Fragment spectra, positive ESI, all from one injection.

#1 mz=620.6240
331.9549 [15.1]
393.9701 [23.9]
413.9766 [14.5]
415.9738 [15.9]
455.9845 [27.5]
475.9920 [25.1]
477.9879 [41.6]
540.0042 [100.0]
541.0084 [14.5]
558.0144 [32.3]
Reads as inorganic or metal-containing ion. RT = 0.8 min

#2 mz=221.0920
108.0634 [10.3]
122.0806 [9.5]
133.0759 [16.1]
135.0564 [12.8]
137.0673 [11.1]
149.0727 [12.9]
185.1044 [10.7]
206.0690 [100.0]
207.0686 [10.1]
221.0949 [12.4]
Tentative composition C11H13N2O3+. RT = 0.9 min.
Structure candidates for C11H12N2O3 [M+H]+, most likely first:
  5,6-dimethoxy-4-methyl-3H-quinazolin-2-one, COc1ccc2nc(=O)[nH]c(C)c2c1OC 10%
  none of these 90%
Peaks:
  m/z 133.0759 C8H9N2+ (C3H4O3 lost)
  m/z 135.0564 C7H7N2O+ (C4H6O2 lost)
  m/z 149.0727 C8H9N2O+ (C3H4O2 lost)

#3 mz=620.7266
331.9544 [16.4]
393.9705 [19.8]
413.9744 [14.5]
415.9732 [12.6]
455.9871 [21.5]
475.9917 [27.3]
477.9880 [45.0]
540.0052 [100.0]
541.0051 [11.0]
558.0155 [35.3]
Reads as inorganic or metal-containing ion. RT = 1.1 min

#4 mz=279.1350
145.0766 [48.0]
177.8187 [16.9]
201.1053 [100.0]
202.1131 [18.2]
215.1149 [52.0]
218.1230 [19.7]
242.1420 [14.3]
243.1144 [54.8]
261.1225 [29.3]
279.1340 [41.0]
Precursor loses 2 H2O to 243.1144. Ranked ion formulas (unconfirmed): C11H23N2O4S+ (70% of fragment height). RT = 1.1 min

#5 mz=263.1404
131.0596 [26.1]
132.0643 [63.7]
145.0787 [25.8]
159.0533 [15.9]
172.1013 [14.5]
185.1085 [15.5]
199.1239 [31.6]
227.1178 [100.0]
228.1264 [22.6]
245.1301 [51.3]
Tentative composition C14H19N2O3+. A better scan would help confirm this. RT = 2.5 min.
Peaks:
  m/z 131.0596 C8H7N2+
  m/z 132.0643 C5H10NO3+
  m/z 185.1085 C12H13N2+ (C2H6O3 lost)
  m/z 199.1239 C13H15N2+ (CH2O2 + H2O lost)
  m/z 227.1178 C14H15N2O+ (2 H2O lost)
  m/z 245.1301 C14H17N2O2+ (H2O lost)

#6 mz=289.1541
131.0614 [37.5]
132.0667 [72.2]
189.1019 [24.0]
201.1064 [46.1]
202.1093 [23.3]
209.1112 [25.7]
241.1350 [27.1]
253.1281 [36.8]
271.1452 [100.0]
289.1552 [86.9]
C16H21N2O3+; most likely C16H20N2O3 as [M+H]+. No structure assigned. RT = 2.5 min.
Peaks:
  m/z 131.0614 C8H7N2+
  m/z 132.0667 C5H10NO3+
  m/z 189.1019 C11H13N2O+
  m/z 241.1350 C15H17N2O+ (CH4O2 lost)
  m/z 271.1452 C16H19N2O2+ (H2O lost)
  m/z 289.1552 C16H21N2O3+ precursor

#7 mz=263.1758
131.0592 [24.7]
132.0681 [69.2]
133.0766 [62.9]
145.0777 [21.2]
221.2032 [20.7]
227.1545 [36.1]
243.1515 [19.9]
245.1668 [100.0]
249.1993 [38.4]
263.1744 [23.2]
Tentative composition C15H23N2O2+. Some main peaks are unassigned, so the spectrum may be mixed. RT = 3.5 min

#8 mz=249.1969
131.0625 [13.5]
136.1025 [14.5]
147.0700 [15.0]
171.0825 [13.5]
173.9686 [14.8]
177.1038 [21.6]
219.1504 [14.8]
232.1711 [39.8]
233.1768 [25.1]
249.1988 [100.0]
Precursor loses NH3 to 232.1711. Ranked ion formulas (unconfirmed): C15H25N2O+ (26% of fragment height). RT = 4.4 min

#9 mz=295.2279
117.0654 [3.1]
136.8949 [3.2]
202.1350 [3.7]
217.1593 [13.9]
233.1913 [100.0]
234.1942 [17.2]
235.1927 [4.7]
Ranked ion formulas (unconfirmed): C18H31O3+ (44% of fragment height). RT = 5.9 min

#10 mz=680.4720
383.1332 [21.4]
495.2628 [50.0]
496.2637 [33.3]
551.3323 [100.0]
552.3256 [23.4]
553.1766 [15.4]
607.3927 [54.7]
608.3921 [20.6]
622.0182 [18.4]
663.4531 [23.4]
Tentative composition C42H67NO4P+. RT = 6.7 min

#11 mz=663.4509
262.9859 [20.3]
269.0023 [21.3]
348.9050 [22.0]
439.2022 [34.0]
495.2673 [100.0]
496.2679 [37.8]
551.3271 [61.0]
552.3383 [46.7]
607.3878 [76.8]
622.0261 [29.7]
[M+H]+ of C42H63O4P; best candidate, uncertain: Tris(2,4-di-tert-butylphenyl)phosphate, CC(C)(C)c1ccc(OP(=O)(Oc2ccc(C(C)(C)C)cc2C(C)(C)C)Oc2ccc(C(C)(C)C)cc2C(C)(C)C)c(C(C)(C)C)c1. Class: Organic phosphoric acids and derivatives. RT = 7.5 min.
Structure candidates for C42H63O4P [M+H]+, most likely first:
  Tris(2,4-di-tert-butylphenyl)phosphate, CC(C)(C)c1ccc(OP(=O)(Oc2ccc(C(C)(C)C)cc2C(C)(C)C)Oc2ccc(C(C)(C)C)cc2C(C)(C)C)c(C(C)(C)C)c1 52%
  tris(2,6-ditert-butylphenyl) phosphate, CC(C)(C)c1cccc(C(C)(C)C)c1OP(=O)(Oc1c(C(C)(C)C)cccc1C(C)(C)C)Oc1c(C(C)(C)C)cccc1C(C)(C)C 8%
  none of these 40%
Peaks:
  m/z 439.2022 C26H32O4P+
  m/z 495.2673 C30H40O4P+
  m/z 551.3271 C34H48O4P+
  m/z 607.3878 C38H56O4P+ (C4H8 lost)

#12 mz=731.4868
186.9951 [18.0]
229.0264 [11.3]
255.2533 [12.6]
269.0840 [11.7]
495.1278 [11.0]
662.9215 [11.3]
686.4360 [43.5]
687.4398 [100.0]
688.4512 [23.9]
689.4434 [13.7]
Precursor loses C3H6 to 689.4434, C2H7N to 686.4360. RT = 9.1 min

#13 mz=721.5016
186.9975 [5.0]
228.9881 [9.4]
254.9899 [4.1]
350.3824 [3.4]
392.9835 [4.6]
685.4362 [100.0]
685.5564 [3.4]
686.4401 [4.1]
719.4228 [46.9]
Tentative composition C44H70N2O4P+. This ion alone may not settle the call. Some main peaks are unassigned, so the spectrum may be mixed. RT = 9.1 min

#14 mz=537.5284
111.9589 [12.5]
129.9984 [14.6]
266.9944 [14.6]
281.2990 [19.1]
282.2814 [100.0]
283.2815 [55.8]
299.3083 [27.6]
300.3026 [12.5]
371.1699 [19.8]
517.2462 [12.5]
Tentative composition C34H69N2O2+. A better scan would help confirm this. Some main peaks are unassigned, so the spectrum may be mixed. RT = 9.7 min

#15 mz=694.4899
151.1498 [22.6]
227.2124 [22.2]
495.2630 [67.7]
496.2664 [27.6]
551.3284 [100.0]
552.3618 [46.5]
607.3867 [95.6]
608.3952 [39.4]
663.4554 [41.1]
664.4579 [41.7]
Precursor loses CH5N to 663.4554. Fragments with one fitting formula: 151.1498 C11H19+. RT = 9.8 min

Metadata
Instrument: impact
Run details: material: sea surface water; extract: carbon solid-phase filter; method: injection 20 uL
Dataset: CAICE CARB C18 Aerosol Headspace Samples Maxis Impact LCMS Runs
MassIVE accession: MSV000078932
